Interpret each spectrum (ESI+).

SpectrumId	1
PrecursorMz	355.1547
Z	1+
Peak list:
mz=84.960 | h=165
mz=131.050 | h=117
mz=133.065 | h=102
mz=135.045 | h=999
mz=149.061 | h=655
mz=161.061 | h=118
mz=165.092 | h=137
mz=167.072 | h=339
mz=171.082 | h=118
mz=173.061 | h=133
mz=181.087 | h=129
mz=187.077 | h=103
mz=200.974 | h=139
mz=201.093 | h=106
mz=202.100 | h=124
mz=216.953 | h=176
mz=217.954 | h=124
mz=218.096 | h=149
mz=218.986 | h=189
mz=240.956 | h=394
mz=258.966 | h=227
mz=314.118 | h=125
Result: [M]+ of C14H23N6O3S, probably S-Adenosylmethioninamine, C[S+](CCCN)CC1OC(n2cnc3c(N)ncnc32)C(O)C1O. This scan alone may not settle the call. Estimated probability 0.74. RT = 40 s.
Peaks: 218.096: C8H16N3O2S+; 202.100: C8H16N3OS+; 133.065: C9H9O+
Ranked candidates for C14H23N6O3S [M]+: S-Adenosylmethioninamine, C[S+](CCCN)CC1OC(n2cnc3c(N)ncnc32)C(O)C1O (0.74); none of these (0.26)

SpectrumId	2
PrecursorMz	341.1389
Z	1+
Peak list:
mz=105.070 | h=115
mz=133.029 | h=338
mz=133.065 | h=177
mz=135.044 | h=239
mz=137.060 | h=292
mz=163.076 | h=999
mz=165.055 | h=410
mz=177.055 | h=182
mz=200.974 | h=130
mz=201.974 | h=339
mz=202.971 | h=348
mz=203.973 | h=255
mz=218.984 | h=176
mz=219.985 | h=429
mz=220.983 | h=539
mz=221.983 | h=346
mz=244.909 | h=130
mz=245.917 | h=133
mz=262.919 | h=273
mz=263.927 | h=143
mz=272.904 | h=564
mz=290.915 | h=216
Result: Ion formula probably C20H21O5+. Some main peaks are unassigned, so the spectrum may be mixed. RT = 41 s

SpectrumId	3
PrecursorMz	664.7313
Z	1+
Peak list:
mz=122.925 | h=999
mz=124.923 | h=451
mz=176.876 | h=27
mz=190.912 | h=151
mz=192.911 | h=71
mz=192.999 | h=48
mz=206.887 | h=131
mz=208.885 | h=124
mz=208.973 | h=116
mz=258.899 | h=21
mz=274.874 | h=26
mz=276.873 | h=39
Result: Likely inorganic or metal-containing ion. Estimated probability 0.65. RT = 46 s

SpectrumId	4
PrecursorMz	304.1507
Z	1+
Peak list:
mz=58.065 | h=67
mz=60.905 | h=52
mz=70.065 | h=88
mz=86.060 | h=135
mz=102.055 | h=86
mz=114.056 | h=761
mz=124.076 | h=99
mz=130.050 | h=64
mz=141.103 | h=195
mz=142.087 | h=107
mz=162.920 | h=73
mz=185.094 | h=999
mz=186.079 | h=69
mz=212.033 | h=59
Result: Low-mass fragments fit 130.050 C5H8NO3+, 102.055 C4H8NO2+, 86.060 C4H8NO+, 70.065 C4H8N+, 58.065 C3H8N+. RT = 48 s

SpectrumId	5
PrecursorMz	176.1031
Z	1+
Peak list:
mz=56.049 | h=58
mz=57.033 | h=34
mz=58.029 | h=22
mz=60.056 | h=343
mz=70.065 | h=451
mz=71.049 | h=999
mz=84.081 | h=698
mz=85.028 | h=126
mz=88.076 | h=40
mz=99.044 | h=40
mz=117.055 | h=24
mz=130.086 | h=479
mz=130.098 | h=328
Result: [M+H]+ of C6H13N3O3; best candidate, uncertain: 5-Guanidino-2-hydroxypentanoic acid, N=C(N)NCCCC(O)C(=O)O. Estimated probability 0.57. RT = 51 s.
Peaks: 130.098: C5H12N3O+ loss of CH2O2; 99.044: C5H7O2+ loss of CH7N3O; 88.076: C4H10NO+ loss of C2H4N2O2; 85.028: C4H5O2+ loss of C2H9N3O; 84.081: C5H10N+ loss of CH4N2O3; 71.049: C4H7O+; 70.065: C4H8N+; 56.049: C3H6N+
Ranked candidates for C6H13N3O3 [M+H]+: 5-Guanidino-2-hydroxypentanoic acid, N=C(N)NCCCC(O)C(=O)O (0.57); none of these (0.43)

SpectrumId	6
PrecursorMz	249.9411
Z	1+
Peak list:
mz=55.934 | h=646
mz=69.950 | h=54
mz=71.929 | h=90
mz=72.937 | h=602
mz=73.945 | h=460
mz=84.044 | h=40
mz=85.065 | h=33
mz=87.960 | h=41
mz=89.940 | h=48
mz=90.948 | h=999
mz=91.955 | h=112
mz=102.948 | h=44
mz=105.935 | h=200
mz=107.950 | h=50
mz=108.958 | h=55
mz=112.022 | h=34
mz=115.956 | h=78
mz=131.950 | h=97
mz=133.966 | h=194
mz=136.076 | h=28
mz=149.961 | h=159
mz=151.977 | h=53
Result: Likely inorganic or metal-containing ion. Estimated probability 0.65. RT = 53 s

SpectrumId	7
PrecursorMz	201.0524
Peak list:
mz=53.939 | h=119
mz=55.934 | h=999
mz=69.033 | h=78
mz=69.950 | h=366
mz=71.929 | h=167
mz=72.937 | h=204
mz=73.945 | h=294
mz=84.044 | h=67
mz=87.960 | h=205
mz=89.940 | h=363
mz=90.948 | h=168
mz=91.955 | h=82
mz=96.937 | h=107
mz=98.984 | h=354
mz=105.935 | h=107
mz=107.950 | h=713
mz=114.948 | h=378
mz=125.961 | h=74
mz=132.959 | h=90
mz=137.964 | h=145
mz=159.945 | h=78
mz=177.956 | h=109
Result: Low-mass fragments fit 84.044 C4H6NO+, 69.033 C4H5O+. RT = 56 s

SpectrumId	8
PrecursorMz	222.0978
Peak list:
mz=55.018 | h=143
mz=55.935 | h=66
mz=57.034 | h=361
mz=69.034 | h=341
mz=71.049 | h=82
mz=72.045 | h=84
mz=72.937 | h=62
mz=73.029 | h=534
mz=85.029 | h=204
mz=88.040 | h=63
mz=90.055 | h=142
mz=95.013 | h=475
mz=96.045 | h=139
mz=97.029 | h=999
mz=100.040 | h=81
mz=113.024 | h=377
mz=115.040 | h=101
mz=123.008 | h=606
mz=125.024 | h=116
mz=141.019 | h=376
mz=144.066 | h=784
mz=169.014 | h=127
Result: Ion formula probably C8H16NO6+. Estimated probability 0.83. RT = 57 s.
Peaks: 125.024: C6H5O3+ loss of C2H11NO3; 115.040: C5H7O3+; 113.024: C5H5O3+; 100.040: C4H6NO2+; 97.029: C5H5O2+; 96.045: C5H6NO+; 95.013: C5H3O2+; 90.055: C3H8NO2+; 88.040: C3H6NO2+; 85.029: C4H5O2+; 73.029: C3H5O2+; 72.045: C3H6NO+; 71.049: C4H7O+; 69.034: C4H5O+; 57.034: C3H5O+; 55.018: C3H3O+

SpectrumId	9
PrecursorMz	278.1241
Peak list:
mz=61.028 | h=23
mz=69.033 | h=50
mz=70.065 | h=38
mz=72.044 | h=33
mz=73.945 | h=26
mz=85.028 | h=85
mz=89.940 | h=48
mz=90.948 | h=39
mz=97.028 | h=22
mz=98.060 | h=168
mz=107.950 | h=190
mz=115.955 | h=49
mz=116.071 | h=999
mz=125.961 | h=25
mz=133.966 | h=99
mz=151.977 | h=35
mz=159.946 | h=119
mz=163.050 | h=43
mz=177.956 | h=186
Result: Precursor loses C6H10O5 to 116.071, C6H12O6 to 98.060. Low-mass fragments fit 116.071 C5H10NO2+, 98.060 C5H8NO+, 85.028 C4H5O2+. Tentative formulas, best first: C11H20NO7+ 0.17. RT = 57 s

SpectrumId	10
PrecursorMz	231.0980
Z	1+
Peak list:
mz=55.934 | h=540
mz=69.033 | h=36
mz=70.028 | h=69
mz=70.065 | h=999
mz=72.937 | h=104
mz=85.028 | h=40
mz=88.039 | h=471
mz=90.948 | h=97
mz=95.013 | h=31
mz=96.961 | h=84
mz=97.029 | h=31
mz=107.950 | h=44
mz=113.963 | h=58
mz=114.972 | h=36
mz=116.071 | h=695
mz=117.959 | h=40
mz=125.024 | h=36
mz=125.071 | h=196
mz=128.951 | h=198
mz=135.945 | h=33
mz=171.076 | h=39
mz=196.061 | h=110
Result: [M+H]+ of C9H14N2O5; a weak lead is Aspartyl-proline, NC(CC(=O)O)C(=O)N1CCCC1C(=O)O or something close to it. Estimated probability 0.61. RT = 59 s.
Peaks: 196.061: C9H10NO4+ loss of H2O + NH3; 125.071: C6H9N2O+; 116.071: C5H10NO2+; 88.039: C3H6NO2+; 85.028: C4H5O2+; 70.065: C4H8N+; 70.028: C3H4NO+
Ranked candidates for C9H14N2O5 [M+H]+: Aspartyl-proline, NC(CC(=O)O)C(=O)N1CCCC1C(=O)O (0.61); none of these (0.39)

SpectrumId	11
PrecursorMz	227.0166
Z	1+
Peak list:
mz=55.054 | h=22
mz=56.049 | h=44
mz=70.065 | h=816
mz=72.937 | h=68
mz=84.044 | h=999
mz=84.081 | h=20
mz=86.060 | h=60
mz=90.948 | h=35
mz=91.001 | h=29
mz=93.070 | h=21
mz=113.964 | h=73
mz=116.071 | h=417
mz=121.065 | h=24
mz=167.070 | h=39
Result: No confident match or formula. RT = 59 s

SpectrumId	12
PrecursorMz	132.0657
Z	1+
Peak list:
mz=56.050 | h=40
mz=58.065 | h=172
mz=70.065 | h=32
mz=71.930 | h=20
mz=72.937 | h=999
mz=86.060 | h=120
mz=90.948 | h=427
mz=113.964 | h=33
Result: Likely formula C5H9NO3 ([M+H]+, ion C5H10NO3+). Some main peaks are unassigned, so the spectrum may be mixed. RT = 64 s

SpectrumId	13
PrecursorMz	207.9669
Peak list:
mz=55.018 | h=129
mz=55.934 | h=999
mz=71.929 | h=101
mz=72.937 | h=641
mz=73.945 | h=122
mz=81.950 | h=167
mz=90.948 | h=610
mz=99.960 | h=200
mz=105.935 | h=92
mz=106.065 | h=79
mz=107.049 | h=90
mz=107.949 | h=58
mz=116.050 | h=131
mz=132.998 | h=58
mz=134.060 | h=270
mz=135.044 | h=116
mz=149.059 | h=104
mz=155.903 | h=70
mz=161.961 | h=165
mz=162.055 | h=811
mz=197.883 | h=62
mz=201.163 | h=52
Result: Likely inorganic or metal-containing ion. This scan alone may not settle the call. Estimated probability 0.78. RT = 73 s

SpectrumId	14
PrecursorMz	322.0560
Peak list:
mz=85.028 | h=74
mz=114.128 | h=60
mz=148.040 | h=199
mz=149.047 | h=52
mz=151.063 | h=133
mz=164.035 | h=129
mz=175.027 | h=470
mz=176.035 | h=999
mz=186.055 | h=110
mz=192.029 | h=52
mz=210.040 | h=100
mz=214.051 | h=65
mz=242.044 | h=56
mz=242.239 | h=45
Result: Low-mass fragments fit 114.128 C7H16N+, 85.028 C4H5O2+. RT = 75 s

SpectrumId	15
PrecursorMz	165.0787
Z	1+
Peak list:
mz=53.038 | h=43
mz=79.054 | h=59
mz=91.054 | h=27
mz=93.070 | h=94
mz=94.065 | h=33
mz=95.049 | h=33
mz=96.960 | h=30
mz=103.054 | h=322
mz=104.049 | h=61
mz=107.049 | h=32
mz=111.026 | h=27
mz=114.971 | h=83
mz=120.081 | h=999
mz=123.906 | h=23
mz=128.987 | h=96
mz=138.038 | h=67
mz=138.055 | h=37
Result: Low-mass fragments fit 120.081 C8H10N+, 104.049 C7H6N+, 103.054 C8H7+, 93.070 C7H9+. RT = 80 s

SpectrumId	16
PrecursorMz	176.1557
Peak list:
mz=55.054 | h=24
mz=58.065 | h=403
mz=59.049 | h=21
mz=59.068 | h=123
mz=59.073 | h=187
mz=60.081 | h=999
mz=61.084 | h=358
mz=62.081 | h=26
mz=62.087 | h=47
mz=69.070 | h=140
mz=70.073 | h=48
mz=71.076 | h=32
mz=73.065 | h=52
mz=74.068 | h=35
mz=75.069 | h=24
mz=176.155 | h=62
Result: The ion is C9H20NO2+. The selected precursor is its M+2 isotope peak. Estimated probability 0.96. RT = 86 s

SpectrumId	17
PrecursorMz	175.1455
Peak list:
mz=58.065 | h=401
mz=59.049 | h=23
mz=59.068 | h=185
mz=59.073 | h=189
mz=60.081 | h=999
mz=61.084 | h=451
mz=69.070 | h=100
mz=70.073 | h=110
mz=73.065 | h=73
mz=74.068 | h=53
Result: Low-mass fragments fit 73.065 C4H9O+, 69.070 C5H9+, 60.081 C3H10N+, 58.065 C3H8N+. RT = 86 s

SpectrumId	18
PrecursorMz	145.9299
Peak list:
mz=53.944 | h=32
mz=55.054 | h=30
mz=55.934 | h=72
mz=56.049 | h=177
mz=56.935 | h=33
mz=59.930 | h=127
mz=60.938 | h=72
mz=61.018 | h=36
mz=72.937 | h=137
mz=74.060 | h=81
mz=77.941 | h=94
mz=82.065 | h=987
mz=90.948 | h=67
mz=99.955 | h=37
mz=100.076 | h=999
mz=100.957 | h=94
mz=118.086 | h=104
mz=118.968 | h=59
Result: Likely inorganic or metal-containing ion. Estimated probability 0.80. RT = 97 s

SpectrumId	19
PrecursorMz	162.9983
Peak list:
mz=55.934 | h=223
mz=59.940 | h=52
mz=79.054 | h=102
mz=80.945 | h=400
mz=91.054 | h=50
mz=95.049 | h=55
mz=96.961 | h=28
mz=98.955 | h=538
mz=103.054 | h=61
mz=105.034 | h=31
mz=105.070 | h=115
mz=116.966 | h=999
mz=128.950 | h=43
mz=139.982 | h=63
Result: Likely inorganic or metal-containing ion. Estimated probability 0.80. RT = 99 s

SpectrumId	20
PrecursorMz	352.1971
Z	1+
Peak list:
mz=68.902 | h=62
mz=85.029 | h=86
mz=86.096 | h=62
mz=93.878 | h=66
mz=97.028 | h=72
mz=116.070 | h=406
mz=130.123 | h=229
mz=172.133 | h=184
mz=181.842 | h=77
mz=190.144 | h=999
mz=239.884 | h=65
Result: Ion formula probably C15H30NO8+. Estimated probability 0.81. RT = 109 s.
Peaks: 190.144: C9H20NO3+; 172.133: C9H18NO2+; 130.123: C7H16NO+; 116.070: C5H10NO2+; 97.028: C5H5O2+; 86.096: C5H12N+; 85.029: C4H5O2+

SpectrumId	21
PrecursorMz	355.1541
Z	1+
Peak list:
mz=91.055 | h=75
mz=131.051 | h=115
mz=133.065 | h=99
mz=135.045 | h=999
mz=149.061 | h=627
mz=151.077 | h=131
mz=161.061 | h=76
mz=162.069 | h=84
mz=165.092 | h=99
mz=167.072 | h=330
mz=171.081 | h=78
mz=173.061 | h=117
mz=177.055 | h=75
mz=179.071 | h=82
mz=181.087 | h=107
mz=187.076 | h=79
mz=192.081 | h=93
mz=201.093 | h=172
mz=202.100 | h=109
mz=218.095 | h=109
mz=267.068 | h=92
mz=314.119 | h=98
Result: Low-mass fragments fit 91.055 C7H7+. RT = 129 s

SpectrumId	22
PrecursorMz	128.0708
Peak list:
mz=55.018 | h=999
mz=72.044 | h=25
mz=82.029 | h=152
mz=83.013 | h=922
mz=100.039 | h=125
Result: Likely formula C6H9NO2 ([M+H]+, ion C6H10NO2+). Estimated probability 0.90. RT = 149 s.
Peaks: 100.039: C4H6NO2+ loss of C2H4; 83.013: C4H3O2+ loss of C2H7N; 82.029: C4H4NO+ loss of C2H6O; 55.018: C3H3O+ loss of C3H7NO
Ranked candidates for C6H9NO2 [M+H]+: N-ethyl-4-oxobut-2-enamide, CCNC(=O)C=CC=O (0.19); 2-ethyl-4H-oxazin-3-one, CCN1OC=CCC1=O (0.06); none of these (0.75)

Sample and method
Organism: Piper
MS platform: Orbitrap ID-X
Preparation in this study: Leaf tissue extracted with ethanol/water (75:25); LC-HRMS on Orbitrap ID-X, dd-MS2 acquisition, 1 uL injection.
Sample metadata: extract: ethanol/water 75:25; material: leaf; method: LC-HRMS Orbitrap ID-X, dd-MS2, 1 uL injection
Data set: Piper Plants LC-HRMS Screening
